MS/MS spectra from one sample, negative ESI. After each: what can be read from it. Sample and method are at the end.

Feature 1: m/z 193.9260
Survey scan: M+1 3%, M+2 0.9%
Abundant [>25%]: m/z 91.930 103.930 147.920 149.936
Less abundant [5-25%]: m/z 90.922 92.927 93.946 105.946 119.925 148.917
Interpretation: Likely inorganic or metal-containing ion. It comes off at 1.5 min. Energy setting: 21.5.

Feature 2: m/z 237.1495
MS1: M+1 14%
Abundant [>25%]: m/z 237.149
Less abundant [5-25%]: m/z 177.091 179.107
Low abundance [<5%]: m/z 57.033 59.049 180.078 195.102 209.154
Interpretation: Ion C14H21O3-, likely [M-H]- of C14H22O3; structure open. It comes off at 1.5 min. Energy setting: 21.5.
Fragment ions: 237.149 C14H21O3- precursor | 209.154 C13H21O2- | 195.102 C11H15O3- | 180.078 C10H12O3-• | 179.107 C11H15O2- | 177.091 C11H13O2-

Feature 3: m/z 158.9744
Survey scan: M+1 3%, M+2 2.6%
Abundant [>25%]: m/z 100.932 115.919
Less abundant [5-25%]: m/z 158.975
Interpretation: Likely inorganic or metal-containing ion. It comes off at 1.5 min. Energy setting: 21.5.

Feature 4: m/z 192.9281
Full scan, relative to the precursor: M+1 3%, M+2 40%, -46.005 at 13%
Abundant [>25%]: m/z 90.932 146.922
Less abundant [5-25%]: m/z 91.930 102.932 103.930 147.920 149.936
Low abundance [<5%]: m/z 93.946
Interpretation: Likely inorganic or metal-containing ion. It comes off at 1.5 min. Energy setting: 21.5.

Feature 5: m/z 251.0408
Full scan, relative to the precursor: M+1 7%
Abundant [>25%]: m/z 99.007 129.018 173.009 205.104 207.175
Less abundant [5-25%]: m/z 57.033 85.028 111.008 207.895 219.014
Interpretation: Ion formula C8H11O9-; adduct and structure open. It comes off at 1.5 min. Energy setting: 21.5.

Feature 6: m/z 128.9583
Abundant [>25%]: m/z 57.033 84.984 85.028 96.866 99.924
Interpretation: Likely inorganic or metal-containing ion. A better scan would help confirm this. The spectrum may be mixed. It comes off at 1.5 min. Energy setting: 21.5.

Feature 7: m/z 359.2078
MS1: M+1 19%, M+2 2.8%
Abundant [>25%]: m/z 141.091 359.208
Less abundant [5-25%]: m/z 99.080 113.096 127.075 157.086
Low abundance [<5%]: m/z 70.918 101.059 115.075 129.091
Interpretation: Best ion formula, uncertain: C18H31O7-. It comes off at 1.5 min. Energy setting: 21.5.

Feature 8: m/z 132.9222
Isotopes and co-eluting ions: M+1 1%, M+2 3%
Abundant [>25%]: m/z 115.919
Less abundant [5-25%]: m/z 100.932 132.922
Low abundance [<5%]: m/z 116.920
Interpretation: Likely inorganic or metal-containing ion. A better scan would help confirm this. It comes off at 1.5 min. Energy setting: 21.5.

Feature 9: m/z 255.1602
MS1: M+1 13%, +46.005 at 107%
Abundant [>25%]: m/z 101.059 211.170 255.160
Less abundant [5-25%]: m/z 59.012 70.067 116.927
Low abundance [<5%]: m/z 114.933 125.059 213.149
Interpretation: Ion C14H23O4-, likely [M-H]- of C14H24O4; structure open. It comes off at 1.5 min. Energy setting: 21.5.
Fragment ions: 255.160 C14H23O4- precursor | 213.149 C12H21O3- | 211.170 C13H23O2-

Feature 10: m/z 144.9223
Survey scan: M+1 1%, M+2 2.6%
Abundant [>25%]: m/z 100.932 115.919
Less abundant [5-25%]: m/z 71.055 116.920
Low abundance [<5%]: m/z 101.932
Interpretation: Likely inorganic or metal-containing ion. It comes off at 1.5 min. Energy setting: 21.5.

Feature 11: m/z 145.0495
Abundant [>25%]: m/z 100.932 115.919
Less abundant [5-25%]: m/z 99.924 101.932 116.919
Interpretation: Likely inorganic or metal-containing ion. The spectrum may be mixed. It comes off at 1.5 min. Energy setting: 21.5.

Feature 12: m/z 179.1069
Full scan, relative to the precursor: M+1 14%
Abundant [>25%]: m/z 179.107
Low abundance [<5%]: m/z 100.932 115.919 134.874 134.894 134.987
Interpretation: Likely inorganic or metal-containing ion. It comes off at 1.5 min. Energy setting: 21.5.

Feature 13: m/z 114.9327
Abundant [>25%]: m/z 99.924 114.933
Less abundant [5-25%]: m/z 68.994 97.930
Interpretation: Likely inorganic or metal-containing ion. A better scan would help confirm this. It comes off at 1.5 min. Energy setting: 21.5.

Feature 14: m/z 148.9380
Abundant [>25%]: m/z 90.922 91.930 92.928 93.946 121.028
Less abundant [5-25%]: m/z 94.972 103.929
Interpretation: Likely inorganic or metal-containing ion. The spectrum may be mixed. It comes off at 1.5 min. Energy setting: 21.5.

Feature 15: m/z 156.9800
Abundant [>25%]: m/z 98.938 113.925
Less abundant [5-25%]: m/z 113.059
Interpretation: Likely inorganic or metal-containing ion. It comes off at 1.5 min. Energy setting: 21.5.

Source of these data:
Organism or sample type: Solanum lycopersicum
Acquired on: Thermo Q Exactive Plus Orbitrap
Material: roots
Treatment: hypoxia (48 h waterlogging)
Strain: Moneymaker
Method: C30 reversed phase, negative mode
Extract: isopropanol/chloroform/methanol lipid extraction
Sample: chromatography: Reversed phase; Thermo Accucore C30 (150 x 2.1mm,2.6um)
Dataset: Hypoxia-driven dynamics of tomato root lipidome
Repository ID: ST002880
